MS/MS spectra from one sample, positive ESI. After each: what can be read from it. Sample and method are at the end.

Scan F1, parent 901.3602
139.089 (1), 167.071 (1, C9H11O3+), 177.056 (2, C10H9O3+), 203.101 (1), 207.061 (1), 231.098 (1), 265.154 (1), 289.154 (1), 323.088 (1), 325.108 (1), 369.143 (1), 384.256 (1), 411.232 (1), 418.151 (1), 439.181 (1), 443.237 (1), 451.178 (1), 459.155 (1), 465.190 (1), 468.176 (1), 477.206 (1), 637.224 (1), 676.772 (1), 750.307 (1), 886.336 (1), 898.879 (1), 899.346 (3), 901.363 (100, C48H54N4NaO12+ (precursor))
Result: Best ion formula, uncertain: C48H54N4NaO12+. This ion alone may not settle the call. Confidence 0.67. It comes off at 267 s.

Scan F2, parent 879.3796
145.028 (15, C9H5O2+), 147.049 (9), 152.077 (9), 159.096 (8), 177.054 (100, C10H9O3+), 178.059 (10), 199.108 (9, C9H15N2O3+), 201.053 (8), 263.139 (12, C14H19N2O3+), 267.170 (13, C14H23N2O3+), 323.086 (15), 326.111 (9), 339.122 (9), 351.084 (25), 351.119 (9), 353.101 (9), 359.165 (12), 411.191 (15, C23H27N2O5+), 439.185 (23), 440.186 (19), 440.226 (10), 552.146 (9, C28H26NO11+), 584.194 (9), 615.232 (30), 616.247 (13), 875.390 (10), 877.290 (8), 877.391 (24)
Result: Best ion formula, uncertain: C48H55N4O12+. A better scan would help confirm this. Confidence 0.72. It comes off at 269 s.

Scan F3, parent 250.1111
79.053 (4), 93.071 (4), 107.082 (4), 121.105 (4), 125.004 (6), 129.071 (4), 134.046 (57, C5H4N5+ (loss of C6H12S)), 136.060 (4), 140.028 (4), 142.083 (4), 145.106 (6), 147.117 (5), 152.054 (9), 159.117 (6), 165.022 (29, C6H5N4S+ (loss of C5H11N)), 167.026 (10), 167.062 (4), 168.027 (4), 173.969 (4), 182.049 (100, C6H8N5S+ (loss of C5H8)), 183.049 (8), 184.045 (8), 192.087 (4), 194.049 (6, C7H8N5S+ (loss of C4H8)), 195.077 (4), 201.943 (4), 229.125 (4), 250.108 (4)
Result: C11H16N5S+; most likely C11H15N5S as [M+H]+. No structure assigned. A better scan would help confirm this. Confidence 0.71. It comes off at 270 s.
Candidates for C11H15N5S [M+H]+, with the chance of each: N-(3-methylbut-2-enyl)-2-methylsulfanyl-7H-purin-6-amine, CSc1nc(NCC=C(C)C)c2[nH]cnc2n1, p=25%; N-(3-methylbut-3-enyl)-2-methylsulfanyl-7H-purin-6-amine, C=C(C)CCNc1nc(SC)nc2nc[nH]c12, p=3%; none of these, p=72%

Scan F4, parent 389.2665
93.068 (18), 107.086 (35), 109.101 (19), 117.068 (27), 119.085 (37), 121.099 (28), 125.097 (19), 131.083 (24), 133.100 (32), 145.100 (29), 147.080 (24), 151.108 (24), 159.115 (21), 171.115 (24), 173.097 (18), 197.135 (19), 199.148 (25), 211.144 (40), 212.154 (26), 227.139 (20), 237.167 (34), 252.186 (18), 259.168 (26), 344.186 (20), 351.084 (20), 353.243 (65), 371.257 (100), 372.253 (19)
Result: Best ion formula, uncertain: C24H37O4+. It comes off at 272 s.

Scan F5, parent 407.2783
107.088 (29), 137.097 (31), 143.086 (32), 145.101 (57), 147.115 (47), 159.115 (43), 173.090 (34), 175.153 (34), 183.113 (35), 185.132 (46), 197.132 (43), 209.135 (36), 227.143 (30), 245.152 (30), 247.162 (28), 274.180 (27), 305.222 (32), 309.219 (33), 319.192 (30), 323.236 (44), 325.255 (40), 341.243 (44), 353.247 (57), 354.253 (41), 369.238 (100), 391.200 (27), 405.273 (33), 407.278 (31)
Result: Composition C24H39O5+; not identified further. It comes off at 274 s.

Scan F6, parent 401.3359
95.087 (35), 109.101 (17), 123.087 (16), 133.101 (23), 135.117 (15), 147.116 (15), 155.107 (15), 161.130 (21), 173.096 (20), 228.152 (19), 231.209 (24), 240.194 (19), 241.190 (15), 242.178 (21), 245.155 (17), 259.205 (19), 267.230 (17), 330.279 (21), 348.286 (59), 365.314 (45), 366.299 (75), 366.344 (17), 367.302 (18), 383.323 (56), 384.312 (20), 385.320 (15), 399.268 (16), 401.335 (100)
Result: Best ion formula, uncertain: C22H45N2O4+. A better scan would help confirm this. It comes off at 275 s.

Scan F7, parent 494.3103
107.085 (13, C8H11+), 133.063 (15), 134.059 (23, C8H8NO+), 135.117 (14, C10H15+), 136.078 (17), 159.039 (13), 174.091 (19, C11H12NO+), 182.079 (12), 204.065 (20, C11H10NO3+), 245.153 (35, C16H21O2+), 258.184 (18, C17H24NO+), 267.170 (17), 287.164 (46, C18H23O3+), 295.161 (13), 304.184 (20), 312.195 (100), 313.187 (28), 315.048 (16), 330.205 (52, C20H28NO3+ (loss of C7H16O4)), 331.082 (36), 331.207 (17), 349.171 (12), 351.173 (14), 367.132 (14), 376.211 (23, C21H30NO5+ (loss of C6H14O2)), 394.273 (13, C26H36NO2+ (loss of CH8O5)), 412.285 (14, C26H38NO3+ (loss of CH6O4)), 492.304 (14)
Result: Best ion formula, uncertain: C27H44NO7+. A better scan would help confirm this. Confidence 0.69. It comes off at 275 s.

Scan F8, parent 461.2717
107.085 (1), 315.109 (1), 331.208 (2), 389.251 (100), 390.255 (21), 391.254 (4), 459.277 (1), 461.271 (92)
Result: C21H42NaO9+; most likely C21H42O9 as [M+Na]+. No structure assigned. Confidence 0.78. It comes off at 277 s.
Candidates for C21H42O9 [M+Na]+, with the chance of each: CC(O)COC(C)COC(C)COC(C)COC(C)COC(C)COCCC(=O)O, p=24%; CC(O)COC(C)COC(C)COC(C)COC(C)COC(C)COC(C)C(=O)O (in silico), p=11%; none of these, p=65%

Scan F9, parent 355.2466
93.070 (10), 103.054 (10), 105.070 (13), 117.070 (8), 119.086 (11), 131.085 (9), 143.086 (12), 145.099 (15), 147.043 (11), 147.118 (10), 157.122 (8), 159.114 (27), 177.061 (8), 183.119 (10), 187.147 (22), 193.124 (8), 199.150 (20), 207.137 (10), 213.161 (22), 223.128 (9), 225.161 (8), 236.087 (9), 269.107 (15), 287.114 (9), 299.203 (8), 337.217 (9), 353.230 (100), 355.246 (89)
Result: Composition C20H35O5+; not identified further. A better scan would help confirm this. It comes off at 283 s.

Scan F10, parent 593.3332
147.045 (2), 164.070 (2), 177.054 (2), 225.142 (1), 271.147 (1), 285.158 (2), 299.135 (2), 299.176 (2), 300.183 (1), 301.106 (2), 301.158 (1), 325.154 (1), 343.164 (84, C19H23N2O4+), 344.172 (100), 345.175 (20), 346.178 (4), 353.226 (2), 397.234 (1), 451.214 (1), 466.232 (9, C26H32N3O5+ (loss of C7H13NO)), 467.237 (6), 468.248 (24, C26H34N3O5+ (loss of C7H11NO)), 469.253 (20), 470.258 (4), 471.301 (1), 521.331 (1), 591.316 (10), 593.332 (40, C33H45N4O6+ (precursor))
Result: C33H45N4O6+; most likely C33H44N4O6 as [M+H]+. No structure assigned. Likely class: Tetrapyrroles and derivatives. Confidence 0.87. It comes off at 286 s.
Candidates for C33H44N4O6 [M+H]+, with the chance of each: CCC1=C(C)C(=O)NC1CC1=NC(=Cc2[nH]c(CC3NC(=O)C(CC)C3C)c(C)c2CCC(=O)O)C(CCC(=O)O)=C1C (in silico), p=12%; CCC=C(C)C(Cc1[nH]c(C=C2N=C(CC3NC(=O)C(C)=C3CC)C(C)=C2CCC(=O)O)c(CCC(=O)O)c1C)NC=O, p=4%; none of these, p=84%

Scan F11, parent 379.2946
81.070 (22, C6H9+), 95.086 (29, C7H11+), 97.065 (27, C6H9O+), 109.099 (22), 113.058 (26), 119.084 (34, C9H11+), 129.068 (31), 140.106 (22, C8H14NO+), 143.085 (28, C11H11+), 147.080 (32, C10H11O+), 147.117 (45, C11H15+), 152.109 (26), 157.101 (40, C12H13+), 159.116 (22, C12H15+), 163.076 (33, C10H11O2+), 171.116 (36, C13H15+), 175.073 (24), 175.112 (27, C12H15O+), 185.132 (27, C14H17+ (loss of C8H22N2O3)), 227.179 (24), 245.188 (50, C17H25O+ (loss of C5H14N2O2)), 273.183 (37), 330.241 (22, C21H32NO2+ (loss of CH7NO)), 344.259 (43, C22H34NO2+ (loss of H2O + NH3)), 345.262 (33), 361.282 (38, C22H37N2O2+ (loss of H2O)), 362.268 (48, C22H36NO3+ (loss of NH3)), 379.294 (100, C22H39N2O3+ (precursor))
Result: C22H39N2O3+; most likely C22H38N2O3 as [M+H]+. No structure assigned. A better scan would help confirm this. Confidence 0.76. It comes off at 289 s.

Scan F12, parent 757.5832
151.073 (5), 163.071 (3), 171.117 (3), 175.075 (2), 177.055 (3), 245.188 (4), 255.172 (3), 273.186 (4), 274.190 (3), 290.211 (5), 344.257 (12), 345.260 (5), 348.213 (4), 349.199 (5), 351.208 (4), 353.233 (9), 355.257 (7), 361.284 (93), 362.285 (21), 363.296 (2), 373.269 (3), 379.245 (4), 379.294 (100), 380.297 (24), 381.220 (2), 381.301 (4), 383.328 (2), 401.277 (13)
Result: Possibly a dimer of the ion at 379.294. Tentative formulas, best first: C42H82N2O7P+, score 0.23. It comes off at 294 s.

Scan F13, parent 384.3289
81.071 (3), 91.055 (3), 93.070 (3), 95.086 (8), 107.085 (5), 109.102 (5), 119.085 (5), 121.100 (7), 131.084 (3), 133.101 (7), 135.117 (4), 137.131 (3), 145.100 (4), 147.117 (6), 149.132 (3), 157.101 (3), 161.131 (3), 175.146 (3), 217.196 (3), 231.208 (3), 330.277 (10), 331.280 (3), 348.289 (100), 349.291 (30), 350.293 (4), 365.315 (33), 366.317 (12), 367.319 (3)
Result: Small ions: 147.117 C11H15+, 133.101 C10H13+, 95.086 C7H11+. It comes off at 296 s.

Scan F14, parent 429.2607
105.069 (2, C8H9+), 107.050 (2, C7H7O+), 123.114 (2), 135.079 (2, C7H12NaO+), 147.116 (4, C11H15+), 149.137 (2), 159.118 (3, C12H15+), 161.131 (3), 173.131 (2), 175.148 (2, C13H19+), 183.114 (2), 185.130 (1), 191.146 (2), 193.127 (2), 199.147 (2), 209.113 (2), 213.160 (3), 215.177 (2), 225.159 (2), 227.141 (2), 239.176 (2), 259.128 (1), 353.246 (2), 354.253 (2), 355.262 (2), 395.292 (2), 427.247 (9), 429.260 (100, C24H38NaO5+ (precursor))
Result: Best ion formula, uncertain: C24H38NaO5+. Confidence 0.80. It comes off at 297 s.

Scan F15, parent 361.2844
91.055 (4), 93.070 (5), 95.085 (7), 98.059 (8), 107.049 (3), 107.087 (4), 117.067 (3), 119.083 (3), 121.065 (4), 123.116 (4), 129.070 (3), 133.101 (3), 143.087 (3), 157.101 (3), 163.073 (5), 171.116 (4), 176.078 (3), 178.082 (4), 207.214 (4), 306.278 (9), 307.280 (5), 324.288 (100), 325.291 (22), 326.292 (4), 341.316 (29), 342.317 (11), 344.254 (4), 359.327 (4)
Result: Composition C22H37N2O2+; not identified further. A better scan would help confirm this. Some main peaks are unassigned, so the spectrum may be mixed. It comes off at 298 s.

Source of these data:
Source: Mus musculus
Acquired on: maXis
Study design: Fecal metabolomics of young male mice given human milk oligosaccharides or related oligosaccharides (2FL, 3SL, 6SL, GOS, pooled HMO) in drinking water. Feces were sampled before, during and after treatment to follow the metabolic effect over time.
Sample metadata: material: feces; treatment stage: Treatment; method: C18 reverse phase, positive ESI LC-MS/MS; treatment: 6SL in drinking water; time: day of treatment: d4
Tags: Metabolomics
